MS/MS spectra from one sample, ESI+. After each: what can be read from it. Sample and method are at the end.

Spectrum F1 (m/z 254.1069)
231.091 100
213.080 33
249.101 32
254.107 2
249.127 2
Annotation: Likely metal adduct ion. Retention 169 s.

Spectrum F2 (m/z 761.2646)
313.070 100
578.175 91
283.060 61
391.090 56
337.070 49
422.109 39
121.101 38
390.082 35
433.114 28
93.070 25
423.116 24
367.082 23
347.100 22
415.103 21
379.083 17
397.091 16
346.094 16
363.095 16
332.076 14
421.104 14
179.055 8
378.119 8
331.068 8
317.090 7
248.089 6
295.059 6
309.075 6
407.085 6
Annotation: C37H45O17+; most likely C37H44O17 as [M+H]+. No structure assigned. Class: Flavonoids. A better scan would help confirm this. Retention 174 s.
Annotated peaks: m/z 433.114 C21H21O10+; m/z 415.103 C21H19O9+; m/z 397.091 C21H17O8+; m/z 367.082 C20H15O7+; m/z 337.070 C19H13O6+; m/z 313.070 C17H13O6+; m/z 309.075 C18H13O5+; m/z 295.059 C17H11O5+; m/z 283.060 C16H11O5+; m/z 179.055 C6H11O6+; m/z 121.101 C9H13+; m/z 93.070 C7H9+

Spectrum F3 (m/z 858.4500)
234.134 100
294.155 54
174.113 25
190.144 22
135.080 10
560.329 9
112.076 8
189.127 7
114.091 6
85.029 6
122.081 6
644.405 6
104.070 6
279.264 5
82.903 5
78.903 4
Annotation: Low-mass fragments fit 174.113 C8H16NO3+, 122.081 C4H12NO3+, 112.076 C6H10NO+, 104.070 C4H10NO2+, 85.029 C4H5O2+. Formula: undetermined. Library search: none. Retention 176 s.

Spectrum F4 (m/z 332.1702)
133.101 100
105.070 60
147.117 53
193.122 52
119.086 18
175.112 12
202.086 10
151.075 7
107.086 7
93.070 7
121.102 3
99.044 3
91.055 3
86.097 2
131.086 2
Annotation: Candidate ion formulas, none certain: C15H26NO7+ 0.89. If C15H26NO7+: fragments: 202.086 C12H12NO2+, 193.122 C12H17O2+, 175.112 C12H15O+, 151.075 C9H11O2+, 147.117 C11H15+, 133.101 C10H13+, 119.086 C9H11+, 107.086 C8H11+, 105.070 C8H9+, 93.070 C7H9+. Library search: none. Retention 179 s.

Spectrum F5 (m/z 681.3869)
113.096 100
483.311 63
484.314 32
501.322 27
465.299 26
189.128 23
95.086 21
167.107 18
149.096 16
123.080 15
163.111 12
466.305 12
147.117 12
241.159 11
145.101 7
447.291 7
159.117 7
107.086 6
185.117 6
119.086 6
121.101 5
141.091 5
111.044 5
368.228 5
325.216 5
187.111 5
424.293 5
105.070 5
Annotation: Tentatively CC(C)(O)CCC(=O)C(C)(O)C1C(O)CC2(C)C3CC=C4C(CC(OC5OC(CO)C(O)C(O)C5O)C(=O)C4(C)C)C3(C)C(=O)CC12C or a related isomer (C36H56O12, [M+H]+). Retention 192 s.
Annotated peaks: m/z 501.322 C30H45O6+; m/z 483.311 C30H43O5+; m/z 325.216 C22H29O2+; m/z 241.159 C17H21O+; m/z 189.128 C13H17O+; m/z 187.111 C13H15O+; m/z 185.117 C10H17O3+; m/z 167.107 C10H15O2+; m/z 163.111 C11H15O+; m/z 159.117 C12H15+; m/z 149.096 C10H13O+; m/z 147.117 C11H15+; m/z 145.101 C11H13+; m/z 141.091 C8H13O2+; m/z 123.080 C8H11O+; m/z 121.101 C9H13+; m/z 119.086 C9H11+; m/z 113.096 C7H13O+; m/z 111.044 C6H7O2+; m/z 107.086 C8H11+; m/z 105.070 C8H9+; m/z 95.086 C7H11+

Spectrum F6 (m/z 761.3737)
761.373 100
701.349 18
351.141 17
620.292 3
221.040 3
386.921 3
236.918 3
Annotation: The ion is C38H58NaO14+. A better scan would help confirm this. Retention 194 s.
Annotated peaks: m/z 761.373 C38H58NaO14+ (precursor); m/z 701.349 C36H54NaO12+ (C2H4O2 lost); m/z 351.141 C16H24NaO7+

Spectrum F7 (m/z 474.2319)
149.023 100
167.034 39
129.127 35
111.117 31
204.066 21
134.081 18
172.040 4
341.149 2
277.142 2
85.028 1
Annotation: Ion formula probably C22H36NO10+. Retention 195 s.
Annotated peaks: m/z 204.066 C11H10NO3+; m/z 167.034 C8H7O4+; m/z 149.023 C8H5O3+; m/z 129.127 C8H17O+; m/z 111.117 C8H15+

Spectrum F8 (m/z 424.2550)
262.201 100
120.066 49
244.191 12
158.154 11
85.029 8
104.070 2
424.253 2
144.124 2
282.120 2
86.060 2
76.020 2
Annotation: Mass differences fit C6H10O5 to 262.201, C6H12O6 to 244.191. Candidate ion formulas, none certain: C19H38NO9+ 0.86; C20H42NO4S2+ 0.09. If C19H38NO9+: fragments: 262.201 C13H28NO4+, 244.191 C13H26NO3+, 158.154 C9H20NO+, 85.029 C4H5O2+. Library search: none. Retention 196 s.

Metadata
Source: Cucumis melo
MS platform: q-exactive
Treatment: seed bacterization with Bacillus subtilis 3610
Material: stem
Time: 45 days plant
Project: Bacterized plants 2 - control and 3610
